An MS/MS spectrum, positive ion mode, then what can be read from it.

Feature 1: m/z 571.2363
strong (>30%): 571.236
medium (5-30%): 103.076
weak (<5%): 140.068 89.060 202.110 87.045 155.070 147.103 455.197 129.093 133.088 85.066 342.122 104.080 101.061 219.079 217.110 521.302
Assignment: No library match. No formula scored well. Small ions: 89.060 C4H9O2+, 87.045 C4H7O2+. Possible markers: 89.060 (polyethylene glycol unit). tR 4.3 min.

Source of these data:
Organism: Homo sapiens
Instrument: Q Exactive
Study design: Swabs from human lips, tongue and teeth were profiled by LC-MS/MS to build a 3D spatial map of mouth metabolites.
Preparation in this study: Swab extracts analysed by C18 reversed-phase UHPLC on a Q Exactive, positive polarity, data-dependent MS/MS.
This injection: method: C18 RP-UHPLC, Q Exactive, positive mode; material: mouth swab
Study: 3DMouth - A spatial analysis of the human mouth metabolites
